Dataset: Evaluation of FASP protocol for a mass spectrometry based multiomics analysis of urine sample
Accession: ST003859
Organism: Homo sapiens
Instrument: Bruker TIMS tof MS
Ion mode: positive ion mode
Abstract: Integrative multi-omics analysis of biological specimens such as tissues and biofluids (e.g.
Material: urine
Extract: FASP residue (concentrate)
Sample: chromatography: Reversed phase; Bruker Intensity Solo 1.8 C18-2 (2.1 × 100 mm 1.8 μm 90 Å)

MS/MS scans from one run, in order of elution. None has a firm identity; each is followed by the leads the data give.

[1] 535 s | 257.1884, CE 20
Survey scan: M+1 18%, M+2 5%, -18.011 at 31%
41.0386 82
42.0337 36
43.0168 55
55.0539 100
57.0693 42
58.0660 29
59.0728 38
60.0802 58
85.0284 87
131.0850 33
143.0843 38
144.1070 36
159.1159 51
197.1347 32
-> Tentative composition C18H25O+. Some main peaks are unassigned, so the spectrum may be mixed.

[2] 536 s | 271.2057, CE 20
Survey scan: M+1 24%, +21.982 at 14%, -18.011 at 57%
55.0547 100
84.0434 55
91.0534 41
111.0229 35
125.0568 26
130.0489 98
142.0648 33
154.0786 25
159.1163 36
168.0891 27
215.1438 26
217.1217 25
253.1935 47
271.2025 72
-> Losses from the precursor: C4H8 to 215.1438. Low-mass fragments fit 159.1163 C12H15+, 91.0534 C7H7+. Possible markers: 91.0534 (benzyl or tropylium).

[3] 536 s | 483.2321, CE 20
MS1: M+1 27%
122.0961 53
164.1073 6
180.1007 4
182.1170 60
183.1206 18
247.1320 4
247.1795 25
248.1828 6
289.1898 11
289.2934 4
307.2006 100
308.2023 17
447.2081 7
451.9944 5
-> Losses from the precursor: C6H8O6 to 307.2006. Low-mass fragments fit 122.0961 C8H12N+.

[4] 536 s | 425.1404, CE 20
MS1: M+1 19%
43.0172 31 C2H3O+
55.0552 34
61.0402 23
112.0753 19
137.0589 23 C8H9O2+
165.0544 25 C9H9O3+
189.0873 100 C10H14NaO2+
199.0208 39 C6H8NaO6+
200.0270 19
205.1213 29 C13H17O2+
249.1091 75 C12H18NaO4+
329.2092 30
364.2196 18
365.1206 63
-> Tentative composition C18H26NaO10+.

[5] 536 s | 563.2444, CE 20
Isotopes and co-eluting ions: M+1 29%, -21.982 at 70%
60.0808 10
135.0474 9
165.0887 9 C8H14NaO2+
254.1245 10
263.1606 12 C14H24NaO3+
273.0993 9
329.1707 26 C18H26NaO4+
347.2222 9
365.2292 12 C19H34NaO5+
387.2131 71 C21H32NaO5+
388.2141 13
389.2291 26 C21H34NaO5+
389.2573 10
563.2411 100 precursor
-> Tentative composition C27H40NaO11+.

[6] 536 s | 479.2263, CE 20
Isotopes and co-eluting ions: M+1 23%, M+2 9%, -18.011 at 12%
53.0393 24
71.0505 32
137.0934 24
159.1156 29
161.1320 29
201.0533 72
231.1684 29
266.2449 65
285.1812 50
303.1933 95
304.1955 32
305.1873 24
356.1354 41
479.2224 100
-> Low-mass fragments fit 161.1320 C12H17+, 159.1156 C12H15+.

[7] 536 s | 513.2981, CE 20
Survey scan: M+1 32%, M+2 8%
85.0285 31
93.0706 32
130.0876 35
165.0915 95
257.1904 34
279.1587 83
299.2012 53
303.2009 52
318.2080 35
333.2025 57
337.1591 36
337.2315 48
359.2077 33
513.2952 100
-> Low-mass fragments fit 85.0285 C4H5O2+.

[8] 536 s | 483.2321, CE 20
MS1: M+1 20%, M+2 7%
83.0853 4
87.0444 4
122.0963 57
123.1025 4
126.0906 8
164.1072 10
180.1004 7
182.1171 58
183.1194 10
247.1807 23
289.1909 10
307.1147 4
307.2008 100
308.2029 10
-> Losses from the precursor: C6H8O6 to 307.2008. Low-mass fragments fit 126.0906 C7H12NO+, 122.0963 C8H12N+.

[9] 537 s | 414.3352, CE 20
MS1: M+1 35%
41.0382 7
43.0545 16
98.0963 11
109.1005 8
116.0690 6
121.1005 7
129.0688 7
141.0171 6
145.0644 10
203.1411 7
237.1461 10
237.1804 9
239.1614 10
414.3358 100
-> Tentative composition C27H44NO2+.

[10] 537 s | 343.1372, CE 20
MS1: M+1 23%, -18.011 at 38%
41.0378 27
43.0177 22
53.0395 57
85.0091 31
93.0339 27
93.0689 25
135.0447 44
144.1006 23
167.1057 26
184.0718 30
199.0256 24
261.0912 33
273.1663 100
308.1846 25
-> Tentative composition C16H23O8+. This scan alone may not settle the call. Some main peaks are unassigned, so the spectrum may be mixed.

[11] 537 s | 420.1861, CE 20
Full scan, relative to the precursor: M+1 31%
81.0686 17 C6H9+
85.0292 8
111.0443 17 C6H7O2+
121.1011 7 C9H13+
125.0603 14
126.0631 7
128.0612 7
141.0187 10 C6H5O4+
159.0262 12
167.1055 100 C10H15O2+
168.1074 9
179.9867 7
227.1049 8 C15H15O2+
259.9416 7
-> Tentative composition C18H30NO10+. This scan alone may not settle the call.

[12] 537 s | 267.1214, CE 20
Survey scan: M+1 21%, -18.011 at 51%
41.0386 12 C3H5+
43.0173 44 C2H3O+
45.0328 26 C2H5O+
55.0176 100 C3H3O+
55.0540 27 C4H7+
73.0287 17 C3H5O2+
81.0695 16 C6H9+
101.0229 17 C4H5O3+
128.0607 13 C10H8+•
151.0398 17
165.0550 19
189.0919 31
203.1074 36
249.1074 17
-> Tentative composition C14H19O5+.

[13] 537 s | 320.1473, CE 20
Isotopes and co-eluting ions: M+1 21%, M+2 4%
43.0177 12 C2H3O+
43.0546 8 C3H7+
55.0179 11 C3H3O+
108.0811 9 C7H10N+
115.0544 43 C9H7+
117.0696 8 C9H9+
143.0455 10
160.0505 17 C10H8O2+•
171.0432 16 C11H7O2+
186.0505 7
188.0447 12
203.0703 100 C12H11O3+
203.0937 9
204.0707 16
-> Tentative composition C17H22NO5+.

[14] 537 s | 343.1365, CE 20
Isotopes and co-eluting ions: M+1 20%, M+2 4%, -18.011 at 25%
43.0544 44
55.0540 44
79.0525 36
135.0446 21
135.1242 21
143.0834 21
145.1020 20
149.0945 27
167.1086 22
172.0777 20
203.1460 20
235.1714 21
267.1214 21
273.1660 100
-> Tentative composition C16H23O8+. This scan alone may not settle the call. Some main peaks are unassigned, so the spectrum may be mixed.

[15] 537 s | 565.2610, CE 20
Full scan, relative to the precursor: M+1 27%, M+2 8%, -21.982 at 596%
44.0483 7
105.0958 8
122.0953 7
126.0906 8
141.0157 7 C4H6NaO4+
159.0522 11
330.1790 18 C18H27NaO4+•
387.2123 8 C21H32NaO5+
388.2691 7
389.2271 45 C21H34NaO5+
394.2777 8
436.2646 8
563.2424 9
565.2576 100 precursor
-> Tentative composition C27H42NaO11+. This scan alone may not settle the call.
